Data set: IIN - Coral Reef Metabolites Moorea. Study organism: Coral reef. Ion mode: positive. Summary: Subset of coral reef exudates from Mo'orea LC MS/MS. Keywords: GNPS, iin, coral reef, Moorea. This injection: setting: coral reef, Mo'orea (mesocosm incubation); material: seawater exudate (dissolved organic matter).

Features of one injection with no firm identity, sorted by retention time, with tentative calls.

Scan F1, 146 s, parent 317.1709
317.1729/100.0 C14H25N2O6+ precursor; 302.1463/5.5; 299.1649/3.3; 285.1447/5.3 C13H21N2O5+ (CH4O lost); 271.1307/3.5; 270.1200/5.8; 267.1344/10.8 C13H19N2O4+ (CH6O2 lost); 259.1297/2.7 C11H19N2O5+ (C3H6O lost); 257.1515/3.2; 243.0982/4.6 C10H15N2O5+ (C4H10O lost); 239.1031/6.2 C11H15N2O4+ (C3H10O2 lost); 238.0952/10.1 C11H14N2O4+•; 235.1077/3.0 C12H15N2O3+ (C2H10O3 lost); 226.1087/3.1; 225.1245/3.0 C11H17N2O3+ (C3H8O3 lost); 211.1080/4.1 C10H15N2O3+; 208.0970/2.5 C11H14NO3+; 194.0806/5.3; 193.0985/7.8; 184.0977/2.7 C9H14NO3+; 178.1232/3.0 C11H16NO+; 176.0704/4.4; 172.0849/6.5; 167.0708/2.4 C9H11O3+; 166.0863/5.7 C9H12NO2+; 152.0705/8.5 C8H10NO2+; 148.0762/2.4 C9H10NO+; 135.0443/2.5 C8H7O2+; 134.0600/3.9 C8H8NO+; 128.0708/7.7 C6H10NO2+; 124.0761/3.5 C7H10NO+; 121.0652/2.3 C8H9O+; 112.0758/5.5 C6H10NO+; 111.0442/2.5 C6H7O2+; 110.0602/11.4 C6H8NO+; 95.0492/2.5 C6H7O+
Assignment: C14H25N2O6+; most likely C14H24N2O6 as [M+H]+. No structure assigned. Estimated probability 0.82.

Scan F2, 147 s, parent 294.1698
294.1700/100.0 C16H24NO4+ precursor; 277.1191/2.2; 276.1634/3.1; 276.1252/3.8; 276.0885/1.6; 262.1287/10.6; 259.0824/2.0; 249.1239/1.3; 248.1645/1.5 C15H22NO2+ (CH2O2 lost); 244.1177/6.1; 234.1502/1.9; 233.1293/1.3; 230.1022/1.2; 220.1336/1.6 C13H18NO2+ (C3H6O2 lost); 212.0926/1.6 C10H14NO4+ (C6H10 lost); 201.0659/2.1; 194.0801/1.8; 185.0810/1.5 C9H13O4+; 182.0816/1.4 C9H12NO3+; 181.0497/1.5 C9H9O4+; 172.0604/1.3 C7H10NO4+; 170.0814/1.7 C8H12NO3+; 168.0655/2.8 C8H10NO3+; 153.0548/2.0 C8H9O3+; 152.0706/2.3 C8H10NO2+; 139.0388/3.2 C7H7O3+; 129.0545/1.3 C6H9O3+; 128.0710/1.2 C6H10NO2+; 127.0390/1.3 C6H7O3+; 126.0551/5.1 C6H8NO2+; 111.0443/2.6 C6H7O2+; 110.0602/1.6 C6H8NO+; 101.0597/2.9 C5H9O2+; 99.0441/1.4 C5H7O2+; 85.0286/2.2 C4H5O2+; 83.0492/1.9 C5H7O+
Assignment: Tentative composition C16H24NO4+. A better scan would help confirm this. Estimated probability 0.75.

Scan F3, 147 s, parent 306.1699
306.1703/100.0 C17H24NO4+ precursor; 289.1194/1.2; 288.1609/2.6; 288.1268/1.4; 288.0135/0.5; 274.1282/3.1; 261.1236/1.1; 256.1179/0.9; 253.1084/0.5; 246.1124/0.5 C14H16NO3+ (C3H8O lost); 225.0753/0.5; 207.0645/0.5 C11H11O4+ (C6H13N lost); 196.0970/0.6 C10H14NO3+; 181.0495/1.4 C9H9O4+; 168.0657/1.2 C8H10NO3+; 165.0548/1.1 C9H9O3+; 155.0702/0.9 C8H11O3+; 138.0551/1.2 C7H8NO2+; 130.0864/3.3 C6H12NO2+; 128.0707/1.0 C6H10NO2+; 126.0551/1.1 C6H8NO2+; 121.0285/1.0 C7H5O2+; 118.0865/1.0 C5H12NO2+; 116.0707/1.0 C5H10NO2+; 113.0596/0.5 C6H9O2+; 111.0441/1.8 C6H7O2+; 110.0600/1.1 C6H8NO+; 109.0648/0.6 C7H9O+; 98.0602/1.0 C5H8NO+; 95.0492/1.2 C6H7O+; 88.0757/0.5 C4H10NO+; 87.0442/2.6 C4H7O2+; 86.0601/0.9 C4H8NO+; 83.0494/0.5 C5H7O+
Assignment: Tentative composition C17H24NO4+. A better scan would help confirm this. Estimated probability 0.80.

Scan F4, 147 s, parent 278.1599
261.1238/7.0; 260.1266/18.5; 260.0908/8.3; 246.1338/54.5 C11H20NO5+ (CH4O lost); 234.1498/5.7; 232.1329/11.0; 228.1229/12.1 C11H18NO4+ (CH6O2 lost); 218.1184/6.6; 214.1071/18.6 C10H16NO4+ (C2H8O2 lost); 214.0714/10.1; 204.0856/6.8; 196.0969/88.9 C10H14NO3+ (C2H10O3 lost); 196.0602/7.1; 186.0764/5.7; 182.0813/18.1 C9H12NO3+ (C3H12O3 lost); 172.0609/8.1; 169.0494/5.6; 158.0814/100.0 C7H12NO3+; 154.0496/7.4; 142.0864/11.1 C7H12NO2+; 139.0391/8.6 C7H7O3+; 136.0760/9.3 C8H10NO+; 133.0523/9.1; 130.0861/6.9 C6H12NO2+; 128.0710/7.0 C6H10NO2+; 127.0387/6.3 C6H7O3+; 126.0550/30.1 C6H8NO2+; 112.0756/6.2 C6H10NO+; 111.0441/7.6 C6H7O2+; 110.0603/7.5 C6H8NO+; 102.0914/83.8 C5H12NO+; 98.0601/7.9 C5H8NO+; 88.0758/25.9 C4H10NO+; 87.0442/5.5 C4H7O2+; 84.0446/13.5 C4H6NO+; 83.0493/7.0 C5H7O+
Assignment: C12H24NO6+; most likely C12H23NO6 as [M+H]+. No structure assigned. Estimated probability 0.86.

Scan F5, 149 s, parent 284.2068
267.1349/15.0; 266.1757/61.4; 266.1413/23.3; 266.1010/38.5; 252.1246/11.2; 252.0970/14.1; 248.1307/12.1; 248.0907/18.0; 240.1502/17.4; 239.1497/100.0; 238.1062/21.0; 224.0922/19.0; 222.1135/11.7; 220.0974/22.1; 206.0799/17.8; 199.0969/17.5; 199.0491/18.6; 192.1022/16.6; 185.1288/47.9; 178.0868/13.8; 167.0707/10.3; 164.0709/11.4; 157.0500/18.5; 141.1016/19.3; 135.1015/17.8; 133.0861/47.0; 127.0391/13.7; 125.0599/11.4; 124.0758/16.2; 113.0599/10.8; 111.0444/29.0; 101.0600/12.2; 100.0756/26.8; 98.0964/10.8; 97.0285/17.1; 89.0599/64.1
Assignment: Ion formula C12H30NO6+; adduct and structure open. A better scan would help confirm this.

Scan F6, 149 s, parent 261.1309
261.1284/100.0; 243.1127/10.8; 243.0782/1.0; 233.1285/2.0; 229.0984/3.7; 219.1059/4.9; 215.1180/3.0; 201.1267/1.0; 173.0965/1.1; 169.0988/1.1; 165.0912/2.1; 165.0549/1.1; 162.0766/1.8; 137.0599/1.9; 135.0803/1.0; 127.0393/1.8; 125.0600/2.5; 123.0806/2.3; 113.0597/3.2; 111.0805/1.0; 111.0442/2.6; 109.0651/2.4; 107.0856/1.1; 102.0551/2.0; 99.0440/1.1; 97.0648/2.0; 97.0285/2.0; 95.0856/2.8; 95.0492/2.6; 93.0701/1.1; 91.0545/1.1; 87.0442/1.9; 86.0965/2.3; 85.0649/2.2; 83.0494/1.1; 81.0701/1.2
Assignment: Low-mass fragments fit 135.0803 C9H11O+, 123.0806 C8H11O+, 111.0805 C7H11O+, 109.0651 C7H9O+, 107.0856 C8H11+, 102.0551 C4H8NO2+, 97.0648 C6H9O+, 95.0856 C7H11+, 95.0492 C6H7O+, 93.0701 C7H9+, 91.0545 C7H7+, 86.0965 C5H12N+, 85.0649 C5H9O+, 83.0494 C5H7O+, 81.0701 C6H9+. Often a marker: 86.0965 (leucine or isoleucine immonium); isomers are possible.

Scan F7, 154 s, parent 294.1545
277.1196/14.0; 276.1597/24.2; 276.1242/13.8; 276.0876/7.7; 262.1286/100.0 C11H20NO6+ (CH4O lost); 248.1665/9.0; 244.1179/44.7 C11H18NO5+ (CH6O2 lost); 233.1289/8.8; 226.1079/7.9 C11H16NO4+ (CH8O3 lost); 212.0918/10.8 C10H14NO4+ (C2H10O3 lost); 194.0812/8.2 C10H12NO3+; 182.0813/23.7 C9H12NO3+; 181.0504/8.6 C9H9O4+; 177.0760/28.6 C7H13O5+; 172.0607/15.3; 168.0654/13.0; 166.0859/10.2 C9H12NO2+; 159.0652/10.0 C7H11O4+; 154.0501/8.5 C7H8NO3+; 152.0707/13.9 C8H10NO2+; 150.0552/24.2 C8H8NO2+; 144.0659/6.8 C6H10NO3+; 141.0546/10.5 C7H9O3+; 128.0343/7.6 C5H6NO3+; 127.0392/7.8 C6H7O3+; 126.0550/37.6 C6H8NO2+; 124.0758/6.9 C7H10NO+; 111.0442/8.9 C6H7O2+; 101.0599/22.2 C5H9O2+; 98.0600/7.3 C5H8NO+; 96.0808/8.1 C6H10N+; 94.0288/7.3 C5H4NO+; 87.0441/8.1 C4H7O2+; 85.0287/10.6 C4H5O2+; 83.0493/6.8 C5H7O+; 75.0441/8.5 C3H7O2+
Assignment: C12H24NO7+; most likely C12H23NO7 as [M+H]+. No structure assigned. Estimated probability 0.88.

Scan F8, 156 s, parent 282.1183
233.0657/5.3 C9H13O7+ (CH7NO lost); 197.0446/100.0 C9H9O5+ (CH11NO3 lost); 169.0497/24.1 C8H9O4+; 137.0235/6.2 C7H5O3+; 127.0391/45.0 C6H7O3+; 95.0128/2.4
Assignment: C10H20NO8+; most likely C10H16O8 as [M+NH4]+. No structure assigned. Estimated probability 0.89.

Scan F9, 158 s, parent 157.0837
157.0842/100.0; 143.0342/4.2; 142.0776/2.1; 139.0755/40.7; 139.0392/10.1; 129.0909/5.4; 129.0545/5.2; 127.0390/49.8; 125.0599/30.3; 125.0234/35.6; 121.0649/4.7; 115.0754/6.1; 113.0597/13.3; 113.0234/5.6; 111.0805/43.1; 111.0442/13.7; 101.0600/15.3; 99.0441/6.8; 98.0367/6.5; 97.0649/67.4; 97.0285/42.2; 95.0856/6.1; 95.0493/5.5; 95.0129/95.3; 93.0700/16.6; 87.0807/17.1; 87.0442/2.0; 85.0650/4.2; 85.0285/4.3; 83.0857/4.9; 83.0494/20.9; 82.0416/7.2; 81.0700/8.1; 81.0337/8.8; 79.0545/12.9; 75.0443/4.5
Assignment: Tentative composition C6H14NaO3+. This ion alone may not settle the call.

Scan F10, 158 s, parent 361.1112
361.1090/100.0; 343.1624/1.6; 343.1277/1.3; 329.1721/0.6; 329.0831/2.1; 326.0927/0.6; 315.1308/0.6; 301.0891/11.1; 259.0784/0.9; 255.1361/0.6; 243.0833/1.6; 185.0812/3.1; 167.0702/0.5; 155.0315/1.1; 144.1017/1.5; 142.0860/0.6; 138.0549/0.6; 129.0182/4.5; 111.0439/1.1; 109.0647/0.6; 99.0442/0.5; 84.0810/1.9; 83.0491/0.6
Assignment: Precursor loses C2H4O2 to 301.0891. Low-mass fragments fit 144.1017 C7H14NO2+, 138.0549 C7H8NO2+, 111.0439 C6H7O2+, 109.0647 C7H9O+, 84.0810 C5H10N+, 83.0491 C5H7O+. Often a marker: 84.0810 (lysine or pipecolate immonium); isomers are possible.

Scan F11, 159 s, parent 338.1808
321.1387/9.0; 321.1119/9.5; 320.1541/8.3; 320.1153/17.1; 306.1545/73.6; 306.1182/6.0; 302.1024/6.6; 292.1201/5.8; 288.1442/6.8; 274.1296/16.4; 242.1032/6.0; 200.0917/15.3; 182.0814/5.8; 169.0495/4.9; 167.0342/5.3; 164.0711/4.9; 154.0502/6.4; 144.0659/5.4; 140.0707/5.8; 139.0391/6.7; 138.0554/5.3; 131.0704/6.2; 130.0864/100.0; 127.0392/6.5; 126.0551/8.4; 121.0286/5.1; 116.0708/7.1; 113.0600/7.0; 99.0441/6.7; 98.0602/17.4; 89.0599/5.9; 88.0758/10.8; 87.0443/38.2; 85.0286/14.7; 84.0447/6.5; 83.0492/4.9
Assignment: Precursor loses CH4O to 306.1545. Ranked ion formulas (unconfirmed): C14H28NO8+ 0.52. Assuming C14H28NO8+: peaks explained: 306.1545 C13H24NO7+, 288.1442 C13H22NO6+, 274.1296 C12H20NO6+, 242.1032 C11H16NO5+, 182.0814 C9H12NO3+, 169.0495 C8H9O4+, 167.0342 C8H7O4+, 164.0711 C9H10NO2+, 154.0502 C7H8NO3+, 139.0391 C7H7O3+, 131.0704 C6H11O3+, 127.0392 C6H7O3+, 121.0286 C7H5O2+, 113.0600 C6H9O2+, 99.0441 C5H7O2+, 89.0599 C4H9O2+, 87.0443 C4H7O2+, 85.0286 C4H5O2+, 83.0492 C5H7O+.

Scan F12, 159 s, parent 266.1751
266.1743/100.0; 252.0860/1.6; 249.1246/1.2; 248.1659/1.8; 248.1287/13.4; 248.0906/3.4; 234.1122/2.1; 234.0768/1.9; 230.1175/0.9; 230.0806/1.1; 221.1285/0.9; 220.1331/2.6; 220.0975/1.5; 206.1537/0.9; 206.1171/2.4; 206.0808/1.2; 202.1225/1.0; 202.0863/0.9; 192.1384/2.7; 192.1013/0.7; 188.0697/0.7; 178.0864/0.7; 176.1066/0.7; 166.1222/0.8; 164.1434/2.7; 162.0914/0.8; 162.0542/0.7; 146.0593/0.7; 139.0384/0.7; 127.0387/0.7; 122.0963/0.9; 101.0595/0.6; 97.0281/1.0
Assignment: Tentative composition C15H24NO3+.

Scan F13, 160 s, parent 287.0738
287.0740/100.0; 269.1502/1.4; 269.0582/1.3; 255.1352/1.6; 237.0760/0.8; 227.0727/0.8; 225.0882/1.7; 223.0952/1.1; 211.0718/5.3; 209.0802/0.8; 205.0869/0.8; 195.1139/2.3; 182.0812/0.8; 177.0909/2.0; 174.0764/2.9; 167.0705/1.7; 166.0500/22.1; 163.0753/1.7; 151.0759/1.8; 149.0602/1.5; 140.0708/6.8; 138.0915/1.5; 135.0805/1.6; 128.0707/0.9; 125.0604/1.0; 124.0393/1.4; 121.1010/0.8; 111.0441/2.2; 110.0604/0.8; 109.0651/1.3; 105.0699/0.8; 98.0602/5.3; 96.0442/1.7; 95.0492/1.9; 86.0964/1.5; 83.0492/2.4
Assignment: Ion formula C10H16NaO8+; adduct and structure open. This ion alone may not settle the call.

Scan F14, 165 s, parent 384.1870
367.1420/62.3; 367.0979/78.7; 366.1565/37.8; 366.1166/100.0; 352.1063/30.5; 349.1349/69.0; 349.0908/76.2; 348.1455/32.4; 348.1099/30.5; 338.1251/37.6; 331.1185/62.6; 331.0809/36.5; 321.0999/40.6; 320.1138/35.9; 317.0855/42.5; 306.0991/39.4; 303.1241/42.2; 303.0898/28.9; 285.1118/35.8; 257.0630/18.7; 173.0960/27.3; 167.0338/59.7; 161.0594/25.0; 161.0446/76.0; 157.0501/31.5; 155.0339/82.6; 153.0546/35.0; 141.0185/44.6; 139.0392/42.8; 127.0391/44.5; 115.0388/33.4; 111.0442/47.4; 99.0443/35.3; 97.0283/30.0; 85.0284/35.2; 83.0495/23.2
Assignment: Low-mass fragments fit 161.0446 C6H9O5+, 153.0546 C8H9O3+, 141.0185 C6H5O4+, 139.0392 C7H7O3+, 127.0391 C6H7O3+, 115.0388 C5H7O3+, 111.0442 C6H7O2+, 99.0443 C5H7O2+, 97.0283 C5H5O2+, 85.0284 C4H5O2+, 83.0495 C5H7O+.

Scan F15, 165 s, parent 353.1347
353.1342/100.0 C16H21N2O7+ precursor; 336.1512/15.2; 336.1099/26.1; 335.1606/29.9; 335.1228/59.2 C16H19N2O6+ (H2O lost); 335.0789/9.9; 321.1753/10.7; 321.1450/9.6; 321.1086/35.1 C15H17N2O6+ (CH4O lost); 317.1477/8.9; 317.1095/18.1; 308.1151/10.4; 307.1266/29.7; 293.1125/14.6 C14H17N2O5+ (C2H4O2 lost); 290.1026/20.4 C15H16NO5+ (CH5NO2 lost); 289.1129/19.4; 275.1021/11.2 C14H15N2O4+ (C2H6O3 lost); 261.1148/10.1; 246.1126/10.7 C14H16NO3+; 243.1020/11.8 C15H15O3+; 204.1027/9.4 C12H14NO2+; 201.0914/8.9 C13H13O2+; 187.0760/9.3 C12H11O2+; 175.0758/9.3 C11H11O2+; 173.0960/10.4 C12H13O+; 161.0964/9.5 C11H13O+; 149.0602/9.2 C9H9O2+; 138.0917/11.6 C8H12NO+; 130.0862/9.5 C6H12NO2+; 124.0759/9.2 C7H10NO+; 113.0600/9.9 C6H9O2+; 99.0442/10.4 C5H7O2+; 95.0493/9.9 C6H7O+; 87.0443/9.3 C4H7O2+; 85.0286/10.3 C4H5O2+; 83.0493/10.4 C5H7O+
Assignment: Tentative composition C16H21N2O7+. Estimated probability 0.53.
